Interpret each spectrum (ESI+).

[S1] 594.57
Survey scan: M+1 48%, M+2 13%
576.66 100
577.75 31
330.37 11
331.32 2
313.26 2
Reads as inorganic or metal-containing ion. This scan alone may not settle the call. Retention time: 104.9 min. Energy setting: 35.

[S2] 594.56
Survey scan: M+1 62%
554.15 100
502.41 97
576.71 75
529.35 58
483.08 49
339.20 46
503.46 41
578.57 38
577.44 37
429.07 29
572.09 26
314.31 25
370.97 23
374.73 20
Reads as inorganic or metal-containing ion. This scan alone may not settle the call. Retention time: 105.1 min. Energy setting: 35.

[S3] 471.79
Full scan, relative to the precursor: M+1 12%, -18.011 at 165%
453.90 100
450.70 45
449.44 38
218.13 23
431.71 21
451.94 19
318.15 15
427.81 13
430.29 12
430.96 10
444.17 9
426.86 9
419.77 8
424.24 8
Reads as inorganic or metal-containing ion. Retention time: 105.7 min. Energy setting: 35.

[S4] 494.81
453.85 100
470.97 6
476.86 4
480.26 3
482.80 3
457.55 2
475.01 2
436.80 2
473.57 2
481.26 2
Reads as inorganic or metal-containing ion. Retention time: 105.4 min. Energy setting: 35.

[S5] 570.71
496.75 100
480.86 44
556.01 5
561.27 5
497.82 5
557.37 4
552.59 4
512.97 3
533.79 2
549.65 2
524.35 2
Reads as inorganic or metal-containing ion. Retention time: 105.7 min. Energy setting: 35.

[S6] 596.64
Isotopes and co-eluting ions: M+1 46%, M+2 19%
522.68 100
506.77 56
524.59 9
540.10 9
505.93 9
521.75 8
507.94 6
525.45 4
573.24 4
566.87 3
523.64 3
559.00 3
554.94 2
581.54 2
Reads as inorganic or metal-containing ion. Retention time: 105.8 min. Energy setting: 35.

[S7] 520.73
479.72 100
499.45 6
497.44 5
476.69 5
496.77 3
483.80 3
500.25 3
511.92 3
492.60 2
Reads as inorganic or metal-containing ion. Retention time: 105.4 min. Energy setting: 35.

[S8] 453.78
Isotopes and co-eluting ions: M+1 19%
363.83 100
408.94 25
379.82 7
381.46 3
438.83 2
Reads as inorganic or metal-containing ion. This scan alone may not settle the call. Retention time: 105.4 min. Energy setting: 35.

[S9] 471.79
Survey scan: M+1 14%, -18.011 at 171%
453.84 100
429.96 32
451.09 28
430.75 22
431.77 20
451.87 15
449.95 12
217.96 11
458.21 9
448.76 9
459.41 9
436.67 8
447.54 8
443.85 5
Reads as inorganic or metal-containing ion. Retention time: 105.6 min. Energy setting: 35.

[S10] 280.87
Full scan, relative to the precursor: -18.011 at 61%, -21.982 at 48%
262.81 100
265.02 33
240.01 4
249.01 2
Reads as inorganic or metal-containing ion. This scan alone may not settle the call. Retention time: 105.5 min. Energy setting: 35.

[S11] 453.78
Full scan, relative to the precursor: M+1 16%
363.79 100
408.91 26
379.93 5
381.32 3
Reads as inorganic or metal-containing ion. Retention time: 106.0 min. Energy setting: 35.

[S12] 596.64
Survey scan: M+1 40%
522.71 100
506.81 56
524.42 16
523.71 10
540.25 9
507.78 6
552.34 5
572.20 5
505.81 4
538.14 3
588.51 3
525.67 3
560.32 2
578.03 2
Reads as inorganic or metal-containing ion. Retention time: 105.7 min. Energy setting: 35.

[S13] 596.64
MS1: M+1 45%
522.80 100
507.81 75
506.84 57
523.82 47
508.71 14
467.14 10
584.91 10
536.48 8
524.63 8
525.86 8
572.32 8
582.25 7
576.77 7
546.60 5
Reads as inorganic or metal-containing ion. Retention time: 106.0 min. Energy setting: 35.

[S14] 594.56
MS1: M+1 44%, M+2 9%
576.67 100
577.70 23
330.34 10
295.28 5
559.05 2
Reads as inorganic or metal-containing ion. This scan alone may not settle the call. Retention time: 104.9 min. Energy setting: 35.

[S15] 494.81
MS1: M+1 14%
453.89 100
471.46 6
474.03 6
Reads as inorganic or metal-containing ion. Retention time: 105.3 min. Energy setting: 35.

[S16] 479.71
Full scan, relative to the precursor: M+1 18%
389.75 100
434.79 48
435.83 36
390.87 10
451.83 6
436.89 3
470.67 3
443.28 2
Reads as inorganic or metal-containing ion. Retention time: 106.1 min. Energy setting: 35.

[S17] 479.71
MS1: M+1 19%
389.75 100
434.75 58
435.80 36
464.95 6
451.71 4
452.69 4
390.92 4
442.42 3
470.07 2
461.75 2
Reads as inorganic or metal-containing ion. Retention time: 105.7 min. Energy setting: 35.

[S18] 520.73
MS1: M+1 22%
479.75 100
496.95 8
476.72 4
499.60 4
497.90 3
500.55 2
Reads as inorganic or metal-containing ion. Retention time: 105.3 min. Energy setting: 35.

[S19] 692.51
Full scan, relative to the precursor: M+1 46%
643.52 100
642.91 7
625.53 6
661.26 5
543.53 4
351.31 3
Reads as inorganic or metal-containing ion. Retention time: 104.4 min. Energy setting: 35.

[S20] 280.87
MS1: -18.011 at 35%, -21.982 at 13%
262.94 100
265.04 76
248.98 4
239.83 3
Reads as inorganic or metal-containing ion. This scan alone may not settle the call. Retention time: 106.2 min. Energy setting: 35.

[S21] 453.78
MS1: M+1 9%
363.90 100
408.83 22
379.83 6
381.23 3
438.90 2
Reads as inorganic or metal-containing ion. Retention time: 105.9 min. Energy setting: 35.

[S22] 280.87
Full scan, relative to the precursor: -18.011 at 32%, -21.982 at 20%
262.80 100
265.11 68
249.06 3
Reads as inorganic or metal-containing ion. This scan alone may not settle the call. Retention time: 106.1 min. Energy setting: 35.

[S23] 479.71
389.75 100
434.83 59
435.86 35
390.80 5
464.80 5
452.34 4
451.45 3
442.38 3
Reads as inorganic or metal-containing ion. Retention time: 105.6 min. Energy setting: 35.

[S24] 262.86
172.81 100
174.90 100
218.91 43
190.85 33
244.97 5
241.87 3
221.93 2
Reads as inorganic or metal-containing ion. Retention time: 105.9 min. Energy setting: 35.

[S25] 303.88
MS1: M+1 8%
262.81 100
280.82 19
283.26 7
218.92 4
Reads as inorganic or metal-containing ion. Retention time: 105.3 min. Energy setting: 35.

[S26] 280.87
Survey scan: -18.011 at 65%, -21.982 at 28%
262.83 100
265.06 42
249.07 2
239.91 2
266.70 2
Reads as inorganic or metal-containing ion. This scan alone may not settle the call. Retention time: 105.7 min. Energy setting: 35.

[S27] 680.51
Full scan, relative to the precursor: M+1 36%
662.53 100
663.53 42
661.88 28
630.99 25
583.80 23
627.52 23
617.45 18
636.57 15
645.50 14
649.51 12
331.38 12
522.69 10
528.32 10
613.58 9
Reads as inorganic or metal-containing ion. Retention time: 101.0 min. Energy setting: 35.

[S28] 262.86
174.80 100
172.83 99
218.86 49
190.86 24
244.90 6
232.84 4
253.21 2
Reads as inorganic or metal-containing ion. Retention time: 105.8 min. Energy setting: 35.

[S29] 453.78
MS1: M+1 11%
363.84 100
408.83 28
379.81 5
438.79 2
Reads as inorganic or metal-containing ion. Retention time: 105.6 min. Energy setting: 35.

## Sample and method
Listed for the study as a whole: food metagenome, blank sample
MS platform: LTQ-FT (Thermo Fisher Scientific)
This injection: food: Tofu; organism: food metagenome
Study: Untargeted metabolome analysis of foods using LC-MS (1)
